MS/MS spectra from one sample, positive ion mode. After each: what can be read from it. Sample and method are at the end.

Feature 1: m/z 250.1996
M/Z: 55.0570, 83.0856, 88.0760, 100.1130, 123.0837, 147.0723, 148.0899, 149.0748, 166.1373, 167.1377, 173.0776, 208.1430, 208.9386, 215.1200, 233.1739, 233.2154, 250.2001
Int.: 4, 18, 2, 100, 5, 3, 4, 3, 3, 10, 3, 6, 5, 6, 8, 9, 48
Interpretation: No confident match or formula. RT = 0.1 min

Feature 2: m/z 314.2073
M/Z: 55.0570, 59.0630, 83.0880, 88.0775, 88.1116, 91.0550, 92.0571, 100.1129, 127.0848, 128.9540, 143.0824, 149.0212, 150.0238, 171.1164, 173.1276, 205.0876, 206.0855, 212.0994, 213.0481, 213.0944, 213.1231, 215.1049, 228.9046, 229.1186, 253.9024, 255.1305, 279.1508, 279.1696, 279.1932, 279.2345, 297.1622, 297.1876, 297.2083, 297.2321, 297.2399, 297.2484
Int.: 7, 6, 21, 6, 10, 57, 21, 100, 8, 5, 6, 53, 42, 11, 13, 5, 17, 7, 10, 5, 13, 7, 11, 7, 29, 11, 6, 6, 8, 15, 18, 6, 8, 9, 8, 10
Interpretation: Low-mass fragments fit 100.1129 C6H14N+, 91.0550 C7H7+, 88.1116 C5H14N+. Often a marker: 91.0550 (benzyl or tropylium); isomers are possible. RT = 0.2 min

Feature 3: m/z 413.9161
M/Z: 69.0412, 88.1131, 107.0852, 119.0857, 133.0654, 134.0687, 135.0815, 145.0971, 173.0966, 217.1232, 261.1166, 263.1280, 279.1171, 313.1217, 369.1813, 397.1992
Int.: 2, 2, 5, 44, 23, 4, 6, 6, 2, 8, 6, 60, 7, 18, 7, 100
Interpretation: Low-mass fragments fit 145.0971 C6H13N2O2+, 135.0815 C9H11O+, 119.0857 C9H11+, 107.0852 C8H11+. RT = 0.8 min

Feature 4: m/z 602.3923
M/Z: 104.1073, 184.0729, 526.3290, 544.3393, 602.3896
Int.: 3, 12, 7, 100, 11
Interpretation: Unknown. RT = 1.3 min

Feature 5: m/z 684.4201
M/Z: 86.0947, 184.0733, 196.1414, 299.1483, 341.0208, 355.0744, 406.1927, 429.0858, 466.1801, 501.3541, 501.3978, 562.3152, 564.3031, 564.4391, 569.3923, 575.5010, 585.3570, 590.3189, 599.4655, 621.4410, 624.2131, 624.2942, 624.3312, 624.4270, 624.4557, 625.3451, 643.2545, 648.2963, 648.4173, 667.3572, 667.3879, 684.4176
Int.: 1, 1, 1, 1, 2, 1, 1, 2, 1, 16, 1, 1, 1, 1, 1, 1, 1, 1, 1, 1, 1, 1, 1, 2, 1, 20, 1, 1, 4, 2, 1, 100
label: -, C10H11NNaO+, -, -, -, -, -, -, -, -, -, C29H44N3O8+, -, -, C32H54N2NaO5+, -, C33H49N2O7+ loss of C3H10NNaO, -, -, -, -, -, -, -, -, C33H50N2NaO8+ loss of C3H9N, -, -, -, -, -, precursor
Interpretation: Best ion formula, uncertain: C36H59N3NaO8+. RT = 2.2 min

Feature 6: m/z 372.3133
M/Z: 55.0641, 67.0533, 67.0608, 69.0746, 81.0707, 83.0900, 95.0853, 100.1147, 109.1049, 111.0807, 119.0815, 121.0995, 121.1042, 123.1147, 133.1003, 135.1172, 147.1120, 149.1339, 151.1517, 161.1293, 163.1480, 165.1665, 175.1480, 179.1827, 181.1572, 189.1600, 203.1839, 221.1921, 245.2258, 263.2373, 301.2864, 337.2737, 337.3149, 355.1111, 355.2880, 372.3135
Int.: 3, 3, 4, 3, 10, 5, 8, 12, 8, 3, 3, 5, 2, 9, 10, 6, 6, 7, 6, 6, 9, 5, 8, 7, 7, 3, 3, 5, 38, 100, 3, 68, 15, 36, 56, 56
label: -, -, -, -, C6H9+, -, C7H11+, -, -, -, -, -, -, -, -, C10H15+, -, -, -, -, C12H19+, -, C13H19+, -, -, -, -, -, C18H29+, C18H31O+, -, C21H37O3+ loss of H2O + NH3, -, -, -, precursor
Interpretation: Best ion formula, uncertain: C21H42NO4+. This scan alone may not settle the call. RT = 2.2 min

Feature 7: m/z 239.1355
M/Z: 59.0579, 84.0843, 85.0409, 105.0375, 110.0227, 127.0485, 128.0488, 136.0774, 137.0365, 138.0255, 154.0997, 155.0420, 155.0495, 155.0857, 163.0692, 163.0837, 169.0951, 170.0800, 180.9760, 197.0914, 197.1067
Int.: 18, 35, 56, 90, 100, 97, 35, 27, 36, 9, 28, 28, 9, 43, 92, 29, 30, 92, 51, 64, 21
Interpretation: Not annotated. RT = 3.0 min

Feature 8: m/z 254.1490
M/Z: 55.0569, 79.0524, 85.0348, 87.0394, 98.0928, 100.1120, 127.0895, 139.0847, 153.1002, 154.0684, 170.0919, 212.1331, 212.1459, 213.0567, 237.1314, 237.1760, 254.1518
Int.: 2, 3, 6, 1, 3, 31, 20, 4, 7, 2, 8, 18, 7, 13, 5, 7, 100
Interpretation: Low-mass fragments fit 170.0919 C7H12N3O2+, 100.1120 C6H14N+. RT = 4.4 min

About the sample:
Species: Homo sapiens
Run details: clinical group: scleroderma, high risk, normal pulmonary pressures; material: plasma; method: reversed-phase LC-MS, positive mode, QTOF; treatment: rest
Title: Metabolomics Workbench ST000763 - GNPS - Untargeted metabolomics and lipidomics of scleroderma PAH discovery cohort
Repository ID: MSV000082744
